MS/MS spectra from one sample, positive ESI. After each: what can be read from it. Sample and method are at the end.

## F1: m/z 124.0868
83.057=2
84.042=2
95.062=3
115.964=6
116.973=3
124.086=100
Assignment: Ion formula probably C6H10N3+. Elutes at 8.1 min.

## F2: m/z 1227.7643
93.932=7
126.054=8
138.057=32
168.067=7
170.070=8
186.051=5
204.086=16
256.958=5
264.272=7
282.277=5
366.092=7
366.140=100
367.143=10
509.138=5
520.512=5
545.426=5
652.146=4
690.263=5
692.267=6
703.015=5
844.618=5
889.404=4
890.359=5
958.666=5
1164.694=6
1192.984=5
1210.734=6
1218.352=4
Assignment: Ion formula probably C60H111N2O23+. Elutes at 8.2 min.
Peaks: 1210.734: C60H108NO23+ (NH3 lost); 1164.694: C58H102NO22+ (C2H9NO lost); 958.666: C48H96NO17+; 889.404: C37H65N2O22+; 844.618: C46H86NO12+; 366.140: C14H24NO10+; 282.277: C18H36NO+; 204.086: C8H14NO5+; 126.054: C6H8NO2+
Ranked candidates for C60H110N2O23 [M+H]+: 0.30 Gb4Cer d18:1/16:0, CCCCCCCCCCCCCC=CC(O)C(COC1OC(CO)C(OC2OC(CO)C(OC3OC(CO)C(O)C(OC4OC(CO)C(O)C(O)C4NC(C)=O)C3O)C(O)C2O)C(O)C1O)NC(=O)CCCCCCCCCCCCCCC; 0.05 GA1 d18:1/16:0, CCCCCCCCCCCCCC=CC(O)C(COC1OC(CO)C(OC2OC(CO)C(OC3OC(CO)C(O)C(OC4OC(CO)C(O)C(O)C4O)C3NC(C)=O)C(O)C2O)C(O)C1O)NC(=O)CCCCCCCCCCCCCCC; 0.04 iGb4Cer d18:1/16:0, CCCCCCCCCCCCCC=CC(O)C(COC1OC(CO)C(OC2OC(CO)C(O)C(OC3OC(CO)C(O)C(OC4OC(CO)C(O)C(O)C4NC(C)=O)C3O)C2O)C(O)C1O)NC(=O)CCCCCCCCCCCCCCC; 0.61 not listed

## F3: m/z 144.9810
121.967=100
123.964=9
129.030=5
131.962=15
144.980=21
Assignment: Likely inorganic or metal-containing ion. Elutes at 8.4 min.

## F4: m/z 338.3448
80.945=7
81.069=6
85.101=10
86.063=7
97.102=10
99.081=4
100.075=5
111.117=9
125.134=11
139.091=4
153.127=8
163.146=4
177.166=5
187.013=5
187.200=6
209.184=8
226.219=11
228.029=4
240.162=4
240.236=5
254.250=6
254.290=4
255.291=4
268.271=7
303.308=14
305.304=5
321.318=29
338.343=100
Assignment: Composition C22H44NO+; not identified further. A better scan would help confirm this. Elutes at 8.2 min.

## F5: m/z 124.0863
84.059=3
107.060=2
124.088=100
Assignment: Ion formula probably C6H10N3+. A better scan would help confirm this. Elutes at 8.1 min.

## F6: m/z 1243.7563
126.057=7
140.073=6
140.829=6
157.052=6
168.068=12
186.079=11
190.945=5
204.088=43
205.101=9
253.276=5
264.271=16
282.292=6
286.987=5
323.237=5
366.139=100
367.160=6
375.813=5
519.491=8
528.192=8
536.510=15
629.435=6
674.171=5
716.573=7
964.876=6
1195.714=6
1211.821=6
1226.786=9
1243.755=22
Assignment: Ion formula probably C60H111N2O24+. Elutes at 8.0 min.
Peaks: 1243.755: C60H111N2O24+ (precursor); 367.160: C15H27O10+; 366.139: C14H24NO10+; 323.237: C23H31O+; 286.987: C6H7O13+; 205.101: C16H13+
Ranked candidates for C60H110N2O24 [M+H]+: 0.32 GA1 t18:0/16:1, CCCCCCCCCC=CCCCCC(=O)NC(COC1OC(CO)C(OC2OC(CO)C(OC3OC(CO)C(O)C(OC4OC(CO)C(O)C(O)C4O)C3NC(C)=O)C(O)C2O)C(O)C1O)C(O)C(O)CCCCCCCCCCCCCC; 0.24 Gb4Cer t18:0/16:1, CCCCCCC=CCCCCCCCC(=O)NC(COC1OC(CO)C(OC2OC(CO)C(OC3OC(CO)C(O)C(OC4OC(CO)C(O)C(O)C4NC(C)=O)C3O)C(O)C2O)C(O)C1O)C(O)C(O)CCCCCCCCCCCCCC; 0.05 iGb4Cer t18:0/16:1, CCCCCCC=CCCCCCCCC(=O)NC(COC1OC(CO)C(OC2OC(CO)C(O)C(OC3OC(CO)C(O)C(OC4OC(CO)C(O)C(O)C4NC(C)=O)C3O)C2O)C(O)C1O)C(O)C(O)CCCCCCCCCCCCCC; 0.39 not listed

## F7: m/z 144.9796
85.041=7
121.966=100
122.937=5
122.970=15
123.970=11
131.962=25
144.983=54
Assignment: Likely inorganic or metal-containing ion. A better scan would help confirm this. Elutes at 8.4 min.

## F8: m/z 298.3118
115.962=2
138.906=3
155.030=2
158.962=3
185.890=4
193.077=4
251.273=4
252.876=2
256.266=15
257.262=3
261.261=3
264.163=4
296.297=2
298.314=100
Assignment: Neutral losses: C3H6 to 256.266. Tentative formulas, best first: C19H40NO+ (score 0.37, explains 30%). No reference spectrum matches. Elutes at 7.8 min.

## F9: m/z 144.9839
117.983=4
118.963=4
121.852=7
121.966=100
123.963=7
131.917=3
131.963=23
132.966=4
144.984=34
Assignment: Ion formula probably C5H2N2NaS+. A better scan would help confirm this. Some main peaks are unassigned, so the spectrum may be mixed. Elutes at 8.4 min.

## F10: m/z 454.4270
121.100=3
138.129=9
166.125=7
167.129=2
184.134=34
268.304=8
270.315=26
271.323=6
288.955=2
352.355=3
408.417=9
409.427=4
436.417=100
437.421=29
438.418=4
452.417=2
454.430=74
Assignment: Neutral losses: H2O to 436.417. Tentative formulas, best first: C28H56NO3+ (score 0.94, explains 57%). If right, neutral C28H55NO3, [M+H]+. If C28H56NO3+: assigned ions: 436.417 C28H54NO2+, 408.417 C27H54NO+, 270.315 C18H40N+, 184.134 C10H18NO2+. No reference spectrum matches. Elutes at 8.2 min.

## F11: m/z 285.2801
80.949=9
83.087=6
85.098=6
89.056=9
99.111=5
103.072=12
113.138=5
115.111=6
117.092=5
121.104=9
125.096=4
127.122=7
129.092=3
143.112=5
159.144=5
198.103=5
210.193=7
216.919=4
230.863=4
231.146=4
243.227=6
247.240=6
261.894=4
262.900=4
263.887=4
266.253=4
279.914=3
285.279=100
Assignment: Composition C18H37O2+; not identified further. A better scan would help confirm this. Elutes at 8.0 min.

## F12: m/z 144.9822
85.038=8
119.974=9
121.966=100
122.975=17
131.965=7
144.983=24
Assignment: Ion formula probably C5H2N2NaS+. A better scan would help confirm this. Some main peaks are unassigned, so the spectrum may be mixed. Elutes at 8.1 min.

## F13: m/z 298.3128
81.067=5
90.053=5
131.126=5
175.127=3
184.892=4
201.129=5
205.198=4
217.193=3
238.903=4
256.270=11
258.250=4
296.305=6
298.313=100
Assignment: Composition C19H40NO+; not identified further. A better scan would help confirm this. Elutes at 7.8 min.

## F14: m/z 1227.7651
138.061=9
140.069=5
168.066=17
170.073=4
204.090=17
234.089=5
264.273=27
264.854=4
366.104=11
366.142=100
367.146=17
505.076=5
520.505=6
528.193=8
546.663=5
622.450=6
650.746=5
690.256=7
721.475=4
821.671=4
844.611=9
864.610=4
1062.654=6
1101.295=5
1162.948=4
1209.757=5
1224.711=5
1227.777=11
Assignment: Ion formula probably C60H111N2O23+. Elutes at 8.2 min.
Peaks: 1209.757: C60H109N2O22+ (H2O lost); 1062.654: C54H96NO19+; 864.610: C45H86NO14+; 844.611: C46H86NO12+; 821.671: C46H93O11+; 366.142: C14H24NO10+; 366.104: C13H20NO11+; 168.066: C8H10NO3+
Ranked candidates for C60H110N2O23 [M+H]+: 0.16 GA1 d18:1/16:0, CCCCCCCCCCCCCC=CC(O)C(COC1OC(CO)C(OC2OC(CO)C(OC3OC(CO)C(O)C(OC4OC(CO)C(O)C(O)C4O)C3NC(C)=O)C(O)C2O)C(O)C1O)NC(=O)CCCCCCCCCCCCCCC; 0.10 Gb4Cer d18:1/16:0, CCCCCCCCCCCCCC=CC(O)C(COC1OC(CO)C(OC2OC(CO)C(OC3OC(CO)C(O)C(OC4OC(CO)C(O)C(O)C4NC(C)=O)C3O)C(O)C2O)C(O)C1O)NC(=O)CCCCCCCCCCCCCCC; 0.74 not listed

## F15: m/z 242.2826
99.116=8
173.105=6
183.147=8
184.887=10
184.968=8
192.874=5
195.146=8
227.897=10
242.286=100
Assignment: Composition C16H36N+; not identified further. A better scan would help confirm this. Elutes at 8.2 min.

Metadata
Sample origin: Homo sapiens
Instrument: impact
Extract: ethanol-water (9:1)
Clinical group: healthy
Material: feces
Method: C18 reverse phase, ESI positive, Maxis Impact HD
Time: day 0
Study: Malawi Legume Study
Keywords: Stool, metabolomics
MassIVE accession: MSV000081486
